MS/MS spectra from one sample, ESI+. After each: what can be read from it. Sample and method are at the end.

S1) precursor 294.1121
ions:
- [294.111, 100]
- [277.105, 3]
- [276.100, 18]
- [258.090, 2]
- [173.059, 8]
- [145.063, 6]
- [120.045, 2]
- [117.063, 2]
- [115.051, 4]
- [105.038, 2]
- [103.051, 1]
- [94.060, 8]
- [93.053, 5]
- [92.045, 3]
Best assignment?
Mass differences fit H2O to 276.100, 2 H2O to 258.090. Fragments with one fitting formula: 93.053 C3H9O3+. Candidate ion formulas, none certain: C10H20N3O5S+ 0.32. Eluted at 575 s.

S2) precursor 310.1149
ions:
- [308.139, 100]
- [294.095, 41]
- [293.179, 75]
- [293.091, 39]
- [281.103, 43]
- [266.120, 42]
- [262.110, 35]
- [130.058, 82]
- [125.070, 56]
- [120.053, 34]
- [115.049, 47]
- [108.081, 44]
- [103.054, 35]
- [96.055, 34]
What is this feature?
Mass differences fit CH4S to 262.110. Fragments with one fitting formula: 108.081 C7H10N+, 103.054 C8H7+. Eluted at 508 s.

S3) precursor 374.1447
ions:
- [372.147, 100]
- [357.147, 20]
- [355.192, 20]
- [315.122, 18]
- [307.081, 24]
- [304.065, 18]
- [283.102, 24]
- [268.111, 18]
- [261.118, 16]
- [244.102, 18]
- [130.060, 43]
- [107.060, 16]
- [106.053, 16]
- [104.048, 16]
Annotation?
Not annotated. Eluted at 489 s.

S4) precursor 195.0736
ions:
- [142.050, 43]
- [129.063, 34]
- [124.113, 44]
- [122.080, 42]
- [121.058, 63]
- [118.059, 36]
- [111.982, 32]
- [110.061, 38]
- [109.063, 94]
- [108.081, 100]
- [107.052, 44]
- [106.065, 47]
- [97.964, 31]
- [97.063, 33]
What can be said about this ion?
Fragments with one fitting formula: 122.080 C4H12NO3+. Eluted at 493 s.

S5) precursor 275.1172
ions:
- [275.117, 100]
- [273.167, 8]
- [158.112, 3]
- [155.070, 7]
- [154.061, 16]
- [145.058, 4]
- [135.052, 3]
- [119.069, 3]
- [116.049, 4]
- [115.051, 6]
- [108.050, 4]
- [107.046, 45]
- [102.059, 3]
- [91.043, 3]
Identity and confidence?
Fragments with one fitting formula: 145.058 C5H9N2O3+, 119.069 C5H11O3+. Eluted at 529 s.

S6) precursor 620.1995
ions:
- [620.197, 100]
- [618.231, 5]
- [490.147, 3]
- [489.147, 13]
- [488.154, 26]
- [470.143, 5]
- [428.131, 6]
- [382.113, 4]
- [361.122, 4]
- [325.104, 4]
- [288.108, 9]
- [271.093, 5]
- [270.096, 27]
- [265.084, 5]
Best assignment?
Mass differences fit C5H8O4 to 488.154. Candidate ion formulas, none certain: C29H34NO14+ 0.24. Eluted at 591 s.

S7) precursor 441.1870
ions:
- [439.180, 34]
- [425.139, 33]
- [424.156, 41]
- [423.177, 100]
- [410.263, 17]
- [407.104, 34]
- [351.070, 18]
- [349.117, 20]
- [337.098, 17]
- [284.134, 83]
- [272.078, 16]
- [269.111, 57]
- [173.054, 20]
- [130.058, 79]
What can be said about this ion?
Mass differences fit NH3 to 424.156, H2O to 423.177. Eluted at 568 s.

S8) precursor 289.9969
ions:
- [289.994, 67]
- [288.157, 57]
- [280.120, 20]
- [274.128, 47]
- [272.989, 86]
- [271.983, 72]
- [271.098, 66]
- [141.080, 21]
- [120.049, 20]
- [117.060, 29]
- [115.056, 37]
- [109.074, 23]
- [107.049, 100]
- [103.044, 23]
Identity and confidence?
Mass differences fit H2O to 271.983. Candidate ion formulas, none certain: C9H13BrN3OS+ 0.14. Eluted at 550 s.

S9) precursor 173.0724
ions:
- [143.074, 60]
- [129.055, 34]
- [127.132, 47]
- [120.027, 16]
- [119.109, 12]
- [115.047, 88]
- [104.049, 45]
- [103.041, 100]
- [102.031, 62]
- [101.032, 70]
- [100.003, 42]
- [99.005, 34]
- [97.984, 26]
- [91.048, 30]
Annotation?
No confident match or formula. Eluted at 544 s.

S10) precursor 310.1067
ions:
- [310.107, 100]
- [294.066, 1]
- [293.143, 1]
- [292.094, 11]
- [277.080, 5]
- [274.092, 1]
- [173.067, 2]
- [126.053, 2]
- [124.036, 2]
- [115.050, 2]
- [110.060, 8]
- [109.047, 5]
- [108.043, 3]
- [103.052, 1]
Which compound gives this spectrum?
Mass differences fit H2O to 292.094. Candidate ion formulas, none certain: C13H16N3O6+ 0.13. Eluted at 566 s.

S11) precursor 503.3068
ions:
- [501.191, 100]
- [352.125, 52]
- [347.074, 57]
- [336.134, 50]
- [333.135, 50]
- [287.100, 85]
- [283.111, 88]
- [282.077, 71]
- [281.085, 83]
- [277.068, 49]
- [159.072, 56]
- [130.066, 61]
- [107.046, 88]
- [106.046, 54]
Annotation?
Best ion formula, uncertain: C22H47O12+. Another ion of the same compound would help confirm this. Much of the strong signal is not assigned to this ion. Eluted at 480 s.

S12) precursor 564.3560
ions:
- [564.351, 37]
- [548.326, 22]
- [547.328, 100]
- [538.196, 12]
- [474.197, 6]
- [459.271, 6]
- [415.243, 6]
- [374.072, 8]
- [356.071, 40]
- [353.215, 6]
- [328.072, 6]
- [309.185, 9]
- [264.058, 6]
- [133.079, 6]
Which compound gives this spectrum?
Best ion formula, uncertain: C24H54NO13+. This scan alone may not settle the call. Eluted at 494 s.
Fragment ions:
564.351 = C24H54NO13+ precursor
548.326 = C23H50NO13+
547.328 = C24H51O13+
309.185 = C21H25O2+
264.058 = C5H14NO11+

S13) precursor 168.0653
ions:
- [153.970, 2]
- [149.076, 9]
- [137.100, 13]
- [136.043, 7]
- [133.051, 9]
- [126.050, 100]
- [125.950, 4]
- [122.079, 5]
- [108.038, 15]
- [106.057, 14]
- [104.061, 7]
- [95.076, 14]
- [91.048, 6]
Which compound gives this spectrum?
Best ion formula, uncertain: C8H10NO3+. Much of the strong signal is not assigned to this ion. Eluted at 481 s.

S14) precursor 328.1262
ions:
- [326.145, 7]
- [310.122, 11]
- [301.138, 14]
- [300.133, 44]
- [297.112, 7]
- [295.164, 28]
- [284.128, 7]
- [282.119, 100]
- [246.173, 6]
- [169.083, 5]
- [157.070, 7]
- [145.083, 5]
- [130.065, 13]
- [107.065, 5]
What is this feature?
Candidate ion formulas, none certain: C15H20F2N3OS+ 0.55; C17H18N3O4+ 0.14. Top candidate: [M+H]+ of C15H19F2N3OS. Assuming C15H20F2N3OS+: fragment formulas: 300.133 C14H20F2N3S+, 169.083 C10H11F2+, 145.083 C8H11F2+, 107.065 C5H9F2+. Eluted at 488 s.

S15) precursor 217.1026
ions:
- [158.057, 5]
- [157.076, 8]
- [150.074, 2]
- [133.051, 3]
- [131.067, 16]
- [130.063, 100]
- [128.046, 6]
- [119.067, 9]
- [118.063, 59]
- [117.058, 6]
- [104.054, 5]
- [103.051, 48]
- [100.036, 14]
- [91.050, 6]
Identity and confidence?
Candidate ion formulas, none certain: C9H17N2O2S+ 0.25. Eluted at 528 s.

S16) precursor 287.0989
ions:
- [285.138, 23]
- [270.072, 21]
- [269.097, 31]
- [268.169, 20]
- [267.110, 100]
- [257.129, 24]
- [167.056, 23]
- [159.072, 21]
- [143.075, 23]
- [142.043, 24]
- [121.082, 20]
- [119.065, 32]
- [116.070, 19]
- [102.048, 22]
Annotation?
Mass differences fit NH3 to 270.072. Fragments with one fitting formula: 116.070 C5H10NO2+. Eluted at 479 s.

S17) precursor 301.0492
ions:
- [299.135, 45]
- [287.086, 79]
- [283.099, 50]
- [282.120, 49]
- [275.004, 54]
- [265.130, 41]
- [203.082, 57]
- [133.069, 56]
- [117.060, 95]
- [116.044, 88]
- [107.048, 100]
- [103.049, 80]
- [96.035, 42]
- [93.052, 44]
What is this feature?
Fragments with one fitting formula: 103.049 C3H7N2O2+. Eluted at 575 s.

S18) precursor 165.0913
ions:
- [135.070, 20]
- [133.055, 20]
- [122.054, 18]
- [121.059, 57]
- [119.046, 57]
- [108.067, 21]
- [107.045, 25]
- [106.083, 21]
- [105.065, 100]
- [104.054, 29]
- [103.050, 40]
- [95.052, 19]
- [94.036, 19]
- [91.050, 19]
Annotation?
Best ion formula, uncertain: C10H13O2+. Much of the strong signal is not assigned to this ion. Eluted at 536 s.

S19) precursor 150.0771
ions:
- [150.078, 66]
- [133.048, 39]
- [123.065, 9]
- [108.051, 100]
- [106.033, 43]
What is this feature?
Best ion formula, uncertain: C6H8N5+. Much of the strong signal is not assigned to this ion. Eluted at 497 s.

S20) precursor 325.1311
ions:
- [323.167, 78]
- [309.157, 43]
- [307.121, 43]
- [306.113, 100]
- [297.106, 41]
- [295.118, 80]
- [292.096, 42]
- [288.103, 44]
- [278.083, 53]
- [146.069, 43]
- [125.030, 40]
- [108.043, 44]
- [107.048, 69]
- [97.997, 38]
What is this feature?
Mass differences fit H2O to 307.121, CH2O to 295.118. Eluted at 495 s.

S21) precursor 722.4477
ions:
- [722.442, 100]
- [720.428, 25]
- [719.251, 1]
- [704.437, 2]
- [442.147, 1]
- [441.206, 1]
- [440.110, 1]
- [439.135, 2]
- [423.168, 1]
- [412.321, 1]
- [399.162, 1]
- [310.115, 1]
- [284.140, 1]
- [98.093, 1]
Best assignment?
No annotation. Eluted at 567 s.

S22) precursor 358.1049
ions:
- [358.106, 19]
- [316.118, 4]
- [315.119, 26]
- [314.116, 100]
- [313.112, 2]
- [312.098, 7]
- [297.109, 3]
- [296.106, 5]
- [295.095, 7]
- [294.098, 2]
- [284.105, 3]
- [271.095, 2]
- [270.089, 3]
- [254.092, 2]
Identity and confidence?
Mass differences fit CO2 to 314.116. Candidate ion formulas, none certain: C20H17NNaO4+ 0.08. Eluted at 548 s.

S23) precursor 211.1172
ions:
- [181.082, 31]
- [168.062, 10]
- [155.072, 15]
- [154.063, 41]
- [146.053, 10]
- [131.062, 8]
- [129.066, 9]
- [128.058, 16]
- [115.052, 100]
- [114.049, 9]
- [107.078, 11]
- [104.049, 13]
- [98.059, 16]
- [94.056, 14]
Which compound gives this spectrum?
Unassigned. Eluted at 537 s.

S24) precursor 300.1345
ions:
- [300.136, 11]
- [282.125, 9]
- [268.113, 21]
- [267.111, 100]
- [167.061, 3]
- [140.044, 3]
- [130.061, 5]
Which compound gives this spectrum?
C16H18N3O3+; most likely C16H17N3O3 as [M+H]+. No structure assigned. Eluted at 520 s.

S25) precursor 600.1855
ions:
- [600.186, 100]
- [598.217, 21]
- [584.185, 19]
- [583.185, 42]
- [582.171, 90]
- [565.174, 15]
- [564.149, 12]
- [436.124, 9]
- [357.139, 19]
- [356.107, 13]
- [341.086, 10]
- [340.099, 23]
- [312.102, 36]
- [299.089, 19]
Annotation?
Mass differences fit H2O to 582.171. Candidate ion formulas, none certain: C33H30NO10+ 0.51. Assuming C33H30NO10+: fragment formulas: 582.171 C33H28NO9+, 436.124 C20H22NO10+, 356.107 C26H14NO+, 341.086 C15H17O9+, 340.099 C15H18NO8+, 312.102 C21H14NO2+, 299.089 C17H15O5+. Eluted at 542 s.

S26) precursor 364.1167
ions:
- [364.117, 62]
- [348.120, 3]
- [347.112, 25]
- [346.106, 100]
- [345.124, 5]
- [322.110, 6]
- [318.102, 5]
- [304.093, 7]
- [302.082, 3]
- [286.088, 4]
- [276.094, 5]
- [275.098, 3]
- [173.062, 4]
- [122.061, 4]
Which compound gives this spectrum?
Best ion formula, uncertain: C21H18NO5+. Eluted at 519 s.
Fragment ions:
364.117 = C21H18NO5+ precursor
346.106 = C21H16NO4+
304.093 = C19H14NO3+

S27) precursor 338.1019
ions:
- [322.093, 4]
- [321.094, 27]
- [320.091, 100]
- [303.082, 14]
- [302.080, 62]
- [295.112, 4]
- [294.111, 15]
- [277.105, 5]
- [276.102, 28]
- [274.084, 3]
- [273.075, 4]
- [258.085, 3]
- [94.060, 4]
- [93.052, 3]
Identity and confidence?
Best ion formula, uncertain: C19H16NO5+. Eluted at 562 s.
Fragment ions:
320.091 = C19H14NO4+
302.080 = C19H12NO3+
294.111 = C18H16NO3+
276.102 = C18H14NO2+
Chance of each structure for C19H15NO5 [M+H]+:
CC(=Nc1ccccc1C(=O)O)c1c(O)ccc2c(C)cc(=O)oc12, p=16%
something else, p=84%

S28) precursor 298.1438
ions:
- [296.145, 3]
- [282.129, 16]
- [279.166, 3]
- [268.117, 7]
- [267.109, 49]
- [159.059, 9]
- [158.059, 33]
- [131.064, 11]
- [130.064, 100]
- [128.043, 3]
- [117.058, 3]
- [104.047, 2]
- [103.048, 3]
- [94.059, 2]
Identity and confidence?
Best ion formula, uncertain: C18H20NO3+. Eluted at 528 s.
Fragment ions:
158.059 = C10H8NO+
130.064 = C9H8N+

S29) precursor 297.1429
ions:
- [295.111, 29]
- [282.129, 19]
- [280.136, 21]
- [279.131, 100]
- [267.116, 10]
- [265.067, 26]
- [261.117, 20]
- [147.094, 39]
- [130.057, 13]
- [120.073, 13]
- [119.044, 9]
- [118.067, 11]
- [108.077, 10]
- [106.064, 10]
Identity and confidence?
Mass differences fit H2O to 279.131. Eluted at 501 s.

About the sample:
Source: Bacteria (unidentified marine isolate)
MS platform: micrOTOF-Q II
Preparation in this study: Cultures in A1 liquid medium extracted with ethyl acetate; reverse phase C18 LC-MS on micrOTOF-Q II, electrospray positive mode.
Run details: material: bacterial culture extract; insecticidal activity class: B; extract: ethyl acetate; method: C18 reverse phase, ESI positive, micrOTOF-Q II; medium: A1 liquid medium
Project: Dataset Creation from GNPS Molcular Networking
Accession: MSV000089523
